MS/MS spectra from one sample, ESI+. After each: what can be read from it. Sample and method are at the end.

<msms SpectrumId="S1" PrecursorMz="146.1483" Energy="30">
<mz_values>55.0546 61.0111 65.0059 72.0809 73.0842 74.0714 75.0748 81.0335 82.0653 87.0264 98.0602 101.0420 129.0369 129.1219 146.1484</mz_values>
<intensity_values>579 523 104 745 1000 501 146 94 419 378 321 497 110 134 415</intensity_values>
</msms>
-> Composition C6H17N4+; not identified further. The selected precursor is its M+1 isotope peak. The spectrum may be mixed. Eluted at 8.5 min.

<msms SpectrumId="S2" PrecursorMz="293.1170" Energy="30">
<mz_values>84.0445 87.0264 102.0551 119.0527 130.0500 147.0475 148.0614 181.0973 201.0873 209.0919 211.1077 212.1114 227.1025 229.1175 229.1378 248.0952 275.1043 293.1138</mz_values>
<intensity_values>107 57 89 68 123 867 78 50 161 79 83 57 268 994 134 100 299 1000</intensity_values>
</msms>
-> Mass differences fit CH3NO to 248.0952. By mass alone: 130.0500 C5H8NO3+, 102.0551 C4H8NO2+, 84.0445 C4H6NO+. Eluted at 8.4 min.

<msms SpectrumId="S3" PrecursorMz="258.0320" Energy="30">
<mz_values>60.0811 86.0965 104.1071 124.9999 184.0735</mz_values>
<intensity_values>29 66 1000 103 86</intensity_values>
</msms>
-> Unassigned. The spectrum may be mixed. Eluted at 8.5 min.

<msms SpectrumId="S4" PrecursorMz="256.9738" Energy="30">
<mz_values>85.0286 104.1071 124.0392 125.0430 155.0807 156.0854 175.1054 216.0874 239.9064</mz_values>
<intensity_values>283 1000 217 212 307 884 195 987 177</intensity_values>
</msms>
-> Unknown. Eluted at 8.5 min.

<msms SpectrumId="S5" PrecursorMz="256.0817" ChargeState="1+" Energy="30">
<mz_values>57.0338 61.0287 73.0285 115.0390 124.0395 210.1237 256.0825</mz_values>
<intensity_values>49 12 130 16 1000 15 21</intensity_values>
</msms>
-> [M]+ of C11H14NO6, probably ribosylnicotinic acid, O=C([O-])c1ccc[n+](C2OC(CO)C(O)C2O)c1. (p = 0.82). Eluted at 8.3 min.
Assigned peaks: 57.0338 = C3H5O+; 73.0285 = C3H5O2+; 124.0395 = C6H6NO2+ (*[n+]1cccc(C(=O)[O-])c1); 256.0825 = C11H14NO6+ precursor
Structure candidates for C11H13NO6 [M]+, most likely first: ribosylnicotinic acid, O=C([O-])c1ccc[n+](C2OC(CO)C(O)C2O)c1 (0.82); something else (0.18)

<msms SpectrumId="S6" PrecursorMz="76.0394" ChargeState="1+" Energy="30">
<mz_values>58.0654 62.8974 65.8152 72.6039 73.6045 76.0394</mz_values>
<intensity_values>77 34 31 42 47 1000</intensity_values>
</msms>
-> Ion formula probably C2H6NO2+. A better scan would help confirm this. Eluted at 8.4 min.

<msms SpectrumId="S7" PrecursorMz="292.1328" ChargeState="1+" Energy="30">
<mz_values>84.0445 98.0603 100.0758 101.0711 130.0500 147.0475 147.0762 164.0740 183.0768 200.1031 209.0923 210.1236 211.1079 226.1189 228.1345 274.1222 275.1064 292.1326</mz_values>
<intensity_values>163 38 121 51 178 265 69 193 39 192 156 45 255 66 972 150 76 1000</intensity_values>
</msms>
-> Ion C11H22N3O4S+, likely [M+H]+ of C11H21N3O4S; structure open. Likely class: Carboxylic acids and derivatives. (p = 0.85). Eluted at 8.3 min.
Assigned peaks: 84.0445 = C4H6NO+; 100.0758 = C5H10NO+; 101.0711 = C4H9N2O+; 130.0500 = C5H8NO3+; 147.0475 = C6H11O2S+; 147.0762 = C5H11N2O3+; 164.0740 = C6H14NO2S+; 183.0768 = C8H11N2O3+; 200.1031 = C8H14N3O3+ (C3H8OS lost); 209.0923 = C10H13N2O3+ (CH9NOS lost); 210.1236 = C10H16N3O2+ (CH6O2S lost); 211.1079 = C10H15N2O3+ (CH7NOS lost); 226.1189 = C10H16N3O3+ (CH6OS lost); 228.1345 = C10H18N3O3+ (CH4OS lost); 274.1222 = C11H20N3O3S+ (H2O lost); 275.1064 = C11H19N2O4S+ (NH3 lost); 292.1326 = C11H22N3O4S+ precursor

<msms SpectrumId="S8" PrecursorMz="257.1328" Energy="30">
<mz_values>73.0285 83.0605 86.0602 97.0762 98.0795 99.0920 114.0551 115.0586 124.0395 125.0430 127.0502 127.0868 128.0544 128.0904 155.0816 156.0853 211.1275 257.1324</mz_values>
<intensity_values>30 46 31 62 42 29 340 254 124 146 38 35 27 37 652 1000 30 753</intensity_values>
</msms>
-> Composition C11H18N3O4+; not identified further. Likely class: Carboxylic acids and derivatives. The selected precursor is its M+1 isotope peak. (p = 0.94). Eluted at 8.4 min.

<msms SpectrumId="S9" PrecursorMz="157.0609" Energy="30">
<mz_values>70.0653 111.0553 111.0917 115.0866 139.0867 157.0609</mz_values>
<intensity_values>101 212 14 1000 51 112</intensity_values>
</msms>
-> Composition C6H9N2O3+; not identified further. Some main peaks are unassigned, so the spectrum may be mixed. The spectrum may be mixed. Eluted at 8.3 min.

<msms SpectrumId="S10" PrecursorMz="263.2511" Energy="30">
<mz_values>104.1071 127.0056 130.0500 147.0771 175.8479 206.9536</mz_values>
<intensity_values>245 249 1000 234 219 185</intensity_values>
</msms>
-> No confident match or formula. Eluted at 8.5 min.

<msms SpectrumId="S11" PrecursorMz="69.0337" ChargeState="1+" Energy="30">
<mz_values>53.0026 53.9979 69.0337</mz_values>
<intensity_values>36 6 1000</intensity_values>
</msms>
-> Ion formula probably C4H5O+. Possibly formed in the source. (p = 0.87). Eluted at 8.3 min.
Assigned peaks: 53.0026 = C3HO+ (CH4 lost); 69.0337 = C4H5O+ precursor

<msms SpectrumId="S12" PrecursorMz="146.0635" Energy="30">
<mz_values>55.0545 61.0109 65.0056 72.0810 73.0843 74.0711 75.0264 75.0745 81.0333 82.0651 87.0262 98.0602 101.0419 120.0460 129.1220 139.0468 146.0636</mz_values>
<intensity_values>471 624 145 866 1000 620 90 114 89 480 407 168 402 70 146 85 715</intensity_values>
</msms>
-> Composition C6H12NOS+; not identified further. Likely class: Sulfoxides. (p = 0.91). Eluted at 8.4 min.
Assigned peaks: 55.0545 = C4H7+ (C2H5NOS lost); 61.0109 = C2H5S+ (C4H7NO lost); 65.0056 = CH5OS+ (C5H7N lost); 72.0810 = C4H10N+ (C2H2OS lost); 75.0264 = C3H7S+ (C3H5NO lost); 81.0333 = C5H5O+ (CH7NS lost); 82.0651 = C5H8N+ (CH4OS lost); 87.0262 = C4H7S+ (C2H5NO lost); 98.0602 = C5H8NO+ (CH4S lost); 101.0419 = C5H9S+ (CH3NO lost); 146.0636 = C6H12NOS+ precursor

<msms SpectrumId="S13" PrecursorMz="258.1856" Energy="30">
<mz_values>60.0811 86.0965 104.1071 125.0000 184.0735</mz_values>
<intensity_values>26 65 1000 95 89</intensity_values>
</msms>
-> Candidate ion formulas, none certain: C17H24NO+ 0.87. Under C17H24NO+: fragments: 104.1071 C5H14NO+, 86.0965 C5H12N+. The spectrum may be mixed. Eluted at 8.5 min.

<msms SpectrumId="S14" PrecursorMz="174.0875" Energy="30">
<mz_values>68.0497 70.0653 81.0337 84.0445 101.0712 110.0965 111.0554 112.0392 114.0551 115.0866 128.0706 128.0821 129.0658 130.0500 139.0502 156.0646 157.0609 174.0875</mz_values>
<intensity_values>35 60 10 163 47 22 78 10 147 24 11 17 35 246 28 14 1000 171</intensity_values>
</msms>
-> Ion C6H12N3O3+, likely [M+H]+ of C6H11N3O3; structure open. Likely class: Carboxylic acids and derivatives. (p = 0.71). Eluted at 8.3 min.
Assigned peaks: 70.0653 = C4H8N+; 84.0445 = C4H6NO+ (C2H6N2O2 lost); 101.0712 = C4H9N2O+ (C2H3NO2 lost); 111.0554 = C5H7N2O+ (CH5NO2 lost); 114.0551 = C5H8NO2+ (CH4N2O lost); 130.0500 = C5H8NO3+ (CH4N2 lost); 157.0609 = C6H9N2O3+ (NH3 lost); 174.0875 = C6H12N3O3+ precursor

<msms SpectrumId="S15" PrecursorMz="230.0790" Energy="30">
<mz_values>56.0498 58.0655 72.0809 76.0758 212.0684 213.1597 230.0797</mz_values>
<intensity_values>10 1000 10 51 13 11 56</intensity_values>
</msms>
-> Candidate ion formulas, none certain: C6H17NO6P+ 0.72; C11H13NNaO3+ 0.20. If right, neutral C6H16NO6P, [M+H]+. Under C6H17NO6P+: fragments: 76.0758 C3H10NO+, 58.0655 C3H8N+. Eluted at 8.4 min.

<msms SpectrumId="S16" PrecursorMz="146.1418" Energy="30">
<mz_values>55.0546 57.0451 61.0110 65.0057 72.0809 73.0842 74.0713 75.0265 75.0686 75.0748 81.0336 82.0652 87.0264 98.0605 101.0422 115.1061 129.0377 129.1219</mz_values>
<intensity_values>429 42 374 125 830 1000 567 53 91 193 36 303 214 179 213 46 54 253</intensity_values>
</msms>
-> By mass alone: 74.0713 C2H8N3+, 72.0809 C4H10N+. The spectrum may be mixed. Eluted at 8.4 min.

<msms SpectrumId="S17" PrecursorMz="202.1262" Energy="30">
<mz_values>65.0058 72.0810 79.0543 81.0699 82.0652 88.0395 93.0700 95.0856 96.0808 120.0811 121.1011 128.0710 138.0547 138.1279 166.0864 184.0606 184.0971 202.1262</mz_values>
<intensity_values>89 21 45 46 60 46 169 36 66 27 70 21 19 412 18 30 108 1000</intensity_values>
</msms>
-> [M+H]+ of C10H19NOS, probably 9-methanesulfinylnonanenitrile, C[S+]([O-])CCCCCCCCC#N. Likely class: Sulfoxides. (p = 0.75). Eluted at 8.3 min.
Assigned peaks: 65.0058 = CH5OS+; 72.0810 = C4H10N+; 79.0543 = C6H7+; 81.0699 = C6H9+; 82.0652 = C5H8N+ (*CCCCC#N); 93.0700 = C7H9+; 95.0856 = C7H11+; 96.0808 = C6H10N+ (*CCCCCC#N); 120.0811 = C8H10N+ (C2H10OS lost); 121.1011 = C9H13+ (CH7NOS lost); 138.1279 = C9H16N+ (*CCCCCCCCC#N); 202.1262 = C10H20NOS+ precursor
Structure candidates for C10H19NOS [M+H]+, most likely first: 9-methanesulfinylnonanenitrile, C[S+]([O-])CCCCCCCCC#N (0.75); something else (0.25)

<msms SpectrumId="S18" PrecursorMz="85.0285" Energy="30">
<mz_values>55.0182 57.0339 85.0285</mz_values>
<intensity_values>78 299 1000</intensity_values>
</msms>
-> Ion C4H5O2+, likely [M+H]+ of C4H4O2; structure open. (p = 0.86). Eluted at 8.3 min.
Assigned peaks: 55.0182 = C3H3O+ (CH2O lost); 57.0339 = C3H5O+ (CO lost); 85.0285 = C4H5O2+ precursor
Structure candidates for C4H6O3 [M+H-H2O]+, most likely first: T-HCA, O=C(O)C=CCO (0.11); something else (0.89)

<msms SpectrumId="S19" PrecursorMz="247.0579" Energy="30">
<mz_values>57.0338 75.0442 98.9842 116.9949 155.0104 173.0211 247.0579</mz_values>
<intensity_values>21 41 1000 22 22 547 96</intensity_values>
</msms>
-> [M+H]+ of C6H15O8P, probably glycero-3-phospho-(1'-glycerol), O=P(O)(OCC(O)CO)OCC(O)CO. (p = 0.72). Eluted at 8.5 min.
Assigned peaks: 75.0442 = C3H7O2+; 98.9842 = H4O4P+; 173.0211 = C3H10O6P+ (C3H6O2 lost); 247.0579 = C6H16O8P+ precursor
Structure candidates for C6H15O8P [M+H]+, most likely first: glycero-3-phospho-(1'-glycerol), O=P(O)(OCC(O)CO)OCC(O)CO (0.72); O=P(O)(OCC(O)CO)OC(CO)CO (0.04); something else (0.24)

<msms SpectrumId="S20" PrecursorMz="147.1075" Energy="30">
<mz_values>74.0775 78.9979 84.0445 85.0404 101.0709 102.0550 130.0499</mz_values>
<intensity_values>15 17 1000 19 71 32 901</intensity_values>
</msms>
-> No annotation. The spectrum may be mixed. Eluted at 8.5 min.

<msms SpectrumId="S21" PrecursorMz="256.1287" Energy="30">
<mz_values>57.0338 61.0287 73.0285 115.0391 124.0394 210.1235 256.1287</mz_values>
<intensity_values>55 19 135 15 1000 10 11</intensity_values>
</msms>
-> Composition C11H18N3O4+; not identified further. Likely class: Carboxylic acids and derivatives. A better scan would help confirm this. (p = 0.94) The spectrum may be mixed. Eluted at 8.3 min.
Assigned peaks: 57.0338 = C3H5O+; 73.0285 = C3H5O2+; 124.0394 = C6H6NO2+; 256.1287 = C11H18N3O4+ precursor

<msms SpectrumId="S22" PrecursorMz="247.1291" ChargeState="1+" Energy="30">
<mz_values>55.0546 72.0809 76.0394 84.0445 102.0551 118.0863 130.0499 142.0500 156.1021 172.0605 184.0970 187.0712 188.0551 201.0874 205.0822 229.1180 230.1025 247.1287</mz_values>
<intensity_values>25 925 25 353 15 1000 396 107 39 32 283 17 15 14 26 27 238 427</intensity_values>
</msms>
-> [M+H]+ of C10H18N2O5, probably gamma-glutamylvaline, CC(C)C(NC(=O)CCC(N)C(=O)O)C(=O)O. (p = 0.70). Eluted at 8.3 min.
Assigned peaks: 72.0809 = C4H10N+ valine immonium; 84.0445 = C4H6NO+; 118.0863 = C5H12NO2+ (*NC(C(=O)O)C(C)C); 130.0499 = C5H8NO3+ (*C(=O)CCC(N)C(=O)O); 142.0500 = C6H8NO3+; 184.0970 = C9H14NO3+ (CH5NO2 lost); 230.1025 = C10H16NO5+ (NH3 lost); 247.1287 = C10H19N2O5+ precursor
Structure candidates for C10H18N2O5 [M+H]+, most likely first: gamma-glutamylvaline, CC(C)C(NC(=O)CCC(N)C(=O)O)C(=O)O (0.70); 2-amino-5-[[(1S)-1-carboxybutyl]amino]-5-oxopentanoic acid, CCCC(NC(=O)CCC(N)C(=O)O)C(=O)O (0.04); something else (0.26)

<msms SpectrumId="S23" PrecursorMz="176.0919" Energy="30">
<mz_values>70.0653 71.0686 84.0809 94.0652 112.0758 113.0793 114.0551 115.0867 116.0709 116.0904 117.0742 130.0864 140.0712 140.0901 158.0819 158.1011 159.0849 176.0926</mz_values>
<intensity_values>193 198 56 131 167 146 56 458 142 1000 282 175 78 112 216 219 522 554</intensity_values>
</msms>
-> Ion C7H14NO4+, likely [M+H]+ of C7H13NO4; structure open. The spectrum may be mixed. Eluted at 8.3 min.

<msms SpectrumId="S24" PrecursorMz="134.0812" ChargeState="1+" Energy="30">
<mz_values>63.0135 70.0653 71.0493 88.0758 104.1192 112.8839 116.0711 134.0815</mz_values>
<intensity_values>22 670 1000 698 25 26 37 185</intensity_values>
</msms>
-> [M+H]+ of C5H11NO3, probably NC(CCCO)C(=O)O. Likely class: Carboxylic acids and derivatives. (p = 0.74). Eluted at 8.3 min.
Assigned peaks: 70.0653 = C4H8N+ (CH2O2 + H2O lost); 71.0493 = C4H7O+ (CH5NO2 lost); 88.0758 = C4H10NO+ (CH2O2 lost); 134.0815 = C5H12NO3+ precursor
Structure candidates for C5H11NO3 [M+H]+, most likely first: NC(CCCO)C(=O)O (0.74); something else (0.26)

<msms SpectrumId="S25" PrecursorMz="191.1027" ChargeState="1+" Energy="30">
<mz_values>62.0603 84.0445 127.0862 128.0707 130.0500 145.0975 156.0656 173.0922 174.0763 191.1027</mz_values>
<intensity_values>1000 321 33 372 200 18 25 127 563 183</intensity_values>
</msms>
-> [M+H]+ of C7H14N2O4; best candidate, uncertain: n5-(2-hydroxyethyl)-l-glutamine, NC(CCC(=O)NCCO)C(=O)O. Likely class: Carboxylic acids and derivatives. (p = 0.65). Eluted at 8.4 min.
Assigned peaks: 62.0603 = C2H8NO+; 84.0445 = C4H6NO+; 128.0707 = C6H10NO2+ (CH5NO2 lost); 130.0500 = C5H8NO3+ (C2H7NO lost); 173.0922 = C7H13N2O3+ (H2O lost); 174.0763 = C7H12NO4+ (NH3 lost); 191.1027 = C7H15N2O4+ precursor
Structure candidates for C7H14N2O4 [M+H]+, most likely first: n5-(2-hydroxyethyl)-l-glutamine, NC(CCC(=O)NCCO)C(=O)O (0.65); 2-amino-5-(2-aminoethoxy)-5-oxopentanoic acid, NCCOC(=O)CCC(N)C(=O)O (0.12); something else (0.23)

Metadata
Organism: Arabidopsis thaliana
Mass spectrometer: Thermo Q Exactive HF hybrid Orbitrap
Sample: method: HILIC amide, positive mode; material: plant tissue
Data set: Arabidopsis Nit1 knockout metabolomics
